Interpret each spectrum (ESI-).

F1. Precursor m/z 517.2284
59.0139|999(C2H3O2-) 68.9959|327 71.0139|491(C3H3O2-) 73.0295|290(C3H5O2-) 89.0246|704(C3H5O3-) 93.0347|401(C6H5O-) 99.0089|273(C4H3O3-) 101.0242|167(C4H5O3-) 112.9858|149 125.0248|66(C6H5O3-) 131.0353|150(C5H7O4-) 137.0246|233(C7H5O3-) 149.0455|250(C5H9O5-) 191.0572|109(C7H11O6-)
-> Best ion formula, uncertain: C24H37O12-. Estimated probability 0.84. RT = 6.4 min Energy setting: 60.

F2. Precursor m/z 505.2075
59.0138|849(C2H3O2-) 68.9957|301 73.0295|169(C3H5O2-) 85.0296|157(C4H5O2-) 109.0295|270(C6H5O2-) 241.0508|310(C14H9O4-) 311.0927|163(C18H15O5-) 313.1087|220(C18H17O5-) 326.1165|164(C19H18O5-•) 341.1395|361(C20H21O5-) 344.1279|168 359.1506|999(C20H23O6-) 475.1605|173(C24H27O10- (C2H6 lost)) 505.2079|609(C26H33O10- precursor)
-> Tentatively Aviculin, COc1cc(C2c3cc(O)c(OC)cc3CC(CO)C2COC2OC(C)C(O)C(O)C2O)ccc1O or a related isomer (C26H34O10, [M-H]-). Estimated probability 0.52. RT = 5.8 min Energy setting: 60.
Structure candidates for C26H34O10 [M-H]-, most likely first: Aviculin, COc1cc(C2c3cc(O)c(OC)cc3CC(CO)C2COC2OC(C)C(O)C(O)C2O)ccc1O 18%; COc1cc(C2c3cc(O)c(OC)cc3CC(COC3OC(C)C(O)C(O)C3O)C2CO)ccc1O (in silico) 6%; none of these 76%

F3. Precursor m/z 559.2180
78.9591|543 96.9698|489 121.0297|238(C7H5O2-) 122.0374|384(C7H6O2-•) 123.0454|674(C7H7O2-) 146.0375|229(C9H6O2-•) 149.0243|585(C8H5O3-) 150.0322|531(C8H6O3-•) 151.0403|999(C8H7O3-) 164.0482|248(C9H8O3-•) 166.0638|223(C9H10O3-•) 179.0350|255(C9H7O4-) 179.0714|464(C10H11O3-) 181.0876|210(C10H13O3-)
-> Best ion formula, uncertain: C29H35O11-. Estimated probability 0.77. RT = 5.7 min Energy setting: 60.

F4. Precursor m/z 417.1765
59.0140|413(C2H3O2-) 68.9957|100 121.0297|999(C7H5O2-) 135.0451|114(C8H7O2-) 150.0323|201(C8H6O3-•) 151.0398|161(C8H7O3-) 163.0415|83 165.0558|101(C9H9O3-) 283.9951|125 296.8642|100 342.1343|104 343.1397|775(C16H23O8- (C3H6O2 lost)) 357.0498|118 417.1781|322(C19H29O10- precursor)
-> Best ion formula, uncertain: C19H29O10-. Estimated probability 0.60. RT = 5.7 min Energy setting: 60.

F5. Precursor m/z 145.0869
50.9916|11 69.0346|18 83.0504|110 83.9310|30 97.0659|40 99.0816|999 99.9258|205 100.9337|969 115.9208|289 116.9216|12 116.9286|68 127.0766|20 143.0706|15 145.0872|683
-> Losses from the precursor: CH2O2 to 99.0816. By mass alone: 99.0816 C6H11O-, 83.0504 C5H7O-. RT = 6.3 min Energy setting: 60.

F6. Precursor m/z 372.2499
81.0299|354 202.9353|438 203.1612|418 308.2344|999(C17H30N3O2- (CH2O2 + H2O lost)) 326.2448|900(C17H32N3O3- (CH2O2 lost))
-> Best ion formula, uncertain: C18H34N3O5-. Estimated probability 0.78. RT = 6.1 min Energy setting: 60.

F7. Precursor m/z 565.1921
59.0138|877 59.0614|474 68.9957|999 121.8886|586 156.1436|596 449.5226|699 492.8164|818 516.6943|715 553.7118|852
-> Best ion formula, uncertain: C27H33O13-. A better scan would help confirm this. Some main peaks are unassigned, so the spectrum may be mixed. RT = 5.9 min Energy setting: 60.

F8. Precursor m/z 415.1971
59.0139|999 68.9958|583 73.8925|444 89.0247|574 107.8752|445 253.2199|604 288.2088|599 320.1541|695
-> Best ion formula, uncertain: C20H31O9-. Some main peaks are unassigned, so the spectrum may be mixed. RT = 6.2 min Energy setting: 60.

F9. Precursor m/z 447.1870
59.0139|176(C2H3O2-) 71.0140|148(C3H3O2-) 73.0296|113(C3H5O2-) 101.0243|85(C4H5O3-) 153.0923|562(C9H13O2-) 182.0372|127 183.0453|235(C12H7O2-) 185.0248|79 211.0407|78(C13H7O3-) 227.0353|999(C13H7O4-) 255.0302|684 267.1088|138(C10H19O8-) 284.0330|618 285.0408|170
-> Best ion formula, uncertain: C20H31O11-. Estimated probability 0.59. RT = 6.1 min Energy setting: 60.

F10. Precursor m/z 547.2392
59.0139|999(C2H3O2-) 68.9958|466 71.0139|388(C3H3O2-) 73.0296|232(C3H5O2-) 78.9591|87 89.0245|649(C3H5O3-) 99.0089|214(C4H3O3-) 101.0245|188(C4H5O3-) 112.9857|201 131.0349|119(C5H7O4-) 149.0456|301(C5H9O5-) 191.0564|91(C7H11O6-) 227.1291|82(C12H19O4-) 287.1503|297(C14H23O6-)
-> C25H39O13-; most likely C24H38O11 as [M+HCOO]-. No structure assigned. Estimated probability 0.85. RT = 6.1 min Energy setting: 60.
Structure candidates for C24H38O11 [M+HCOO]-, most likely first: CC(=O)C=CC1=C(C)CC(OC2OC(COC3OCC(O)(CO)C3O)C(O)C(O)C2O)CC1(C)C 35%; 3-Oxo-alpha-ionol 9-[apiosyl-(1->6)-glucoside], CC1=CC(=O)CC(C)(C)C1C=CC(C)OC1OC(COC2OCC(O)(CO)C2O)C(O)C(O)C1O 6%; Eriojaposide A, CC1=CC(=O)CC(C)(C)C1C=CC(C)OC1OC(COC2OCC(O)C(O)C2O)C(O)C(O)C1O 5%; none of these 54%

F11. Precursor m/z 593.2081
59.0139|118(C2H3O2-) 68.9958|404 87.0088|75(C3H3O3-) 112.9857|158 121.0296|267(C7H5O2-) 139.0402|62(C7H7O3-) 145.0297|63(C9H5O2-) 149.0245|754(C8H5O3-) 150.0324|824(C8H6O3-•) 162.0325|88 164.0482|219(C9H8O3-•) 165.0558|999(C9H9O3-) 195.0664|252(C10H11O4-) 309.0980|285(C15H17O7-)
-> Best ion formula, uncertain: C25H37O16-. Estimated probability 0.76. RT = 6.0 min Energy setting: 60.

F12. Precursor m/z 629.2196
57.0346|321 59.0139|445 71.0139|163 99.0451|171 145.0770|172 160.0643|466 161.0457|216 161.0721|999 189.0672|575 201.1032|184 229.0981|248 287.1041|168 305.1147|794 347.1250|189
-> Losses from the precursor: C12H20O10 to 305.1147. Ranked ion formulas (unconfirmed): C27H37N2O15- (score 0.78, explains 94%). If right, neutral C27H38N2O15, [M-H]-. Assuming C27H37N2O15-: main product ions: 347.1250 C17H19N2O6-, 305.1147 C15H17N2O5-, 287.1041 C15H15N2O4-, 229.0981 C13H13N2O2-, 201.1032 C12H13N2O-, 189.0672 C10H9N2O2-, 161.0721 C9H9N2O-, 161.0457 C6H9O5-, 145.0770 C9H9N2-, 99.0451 C5H7O2-, 71.0139 C3H3O2-, 59.0139 C2H3O2-, 57.0346 C3H5O-. RT = 5.9 min Energy setting: 60.

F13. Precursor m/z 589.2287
78.9592|238 109.0297|294(C6H5O2-) 121.0295|216(C7H5O2-) 137.0244|971(C7H5O3-) 138.0324|326(C7H6O3-•) 146.0375|271(C9H6O2-•) 164.0481|190(C9H8O3-•) 165.0194|999(C8H5O4-) 166.0274|829(C8H6O4-•) 166.0638|239(C9H10O3-•) 179.0715|482(C10H11O3-) 181.0510|460(C9H9O4-) 181.0866|239(C10H13O3-) 345.1350|367(C19H21O6-)
-> Best ion formula, uncertain: C30H37O12-. Estimated probability 0.82. RT = 5.9 min Energy setting: 60.

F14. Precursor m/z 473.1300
59.0138|286(C2H3O2-) 68.9956|98 108.0217|999(C6H4O2-•) 109.0295|388(C6H5O2-) 124.0162|121(C6H4O3-•) 147.0456|159(C9H7O2-) 152.0118|318(C7H4O4-•) 153.0198|81(C7H5O4-) 167.0350|104(C8H7O4-) 189.0895|94 205.0871|101(C12H13O3-) 219.1012|104 279.1220|301 315.0739|125
-> C20H25O13-; most likely C20H26O13 as [M-H]-. No structure assigned. A better scan would help confirm this. Estimated probability 0.72. RT = 6.1 min Energy setting: 60.

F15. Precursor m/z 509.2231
59.0139|507(C2H3O2-) 71.0139|117(C3H3O2-) 122.0374|216(C7H6O2-•) 134.0375|599(C8H6O2-•) 135.0452|163(C8H7O2-) 146.0374|819(C9H6O2-•) 147.0453|233(C9H7O2-) 149.0608|500(C9H9O2-) 161.0609|202(C10H9O2-) 164.0481|362(C9H8O3-•) 167.0715|505(C9H11O3-) 179.0716|999(C10H11O3-) 313.1298|523(C15H21O7-) 367.1404|138
-> The ion is C22H37O13-. A better scan would help confirm this. Estimated probability 0.97. The spectrum may be mixed. RT = 6.0 min Energy setting: 60.

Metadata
Species: Quercus ilex
Mass spectrometer: Thermo Q Exactive Orbitrap
Method: negative mode
Time: day 12
Material: leaf
Treatment: combined stress (P. cinnamomi inoculation plus drought)
Run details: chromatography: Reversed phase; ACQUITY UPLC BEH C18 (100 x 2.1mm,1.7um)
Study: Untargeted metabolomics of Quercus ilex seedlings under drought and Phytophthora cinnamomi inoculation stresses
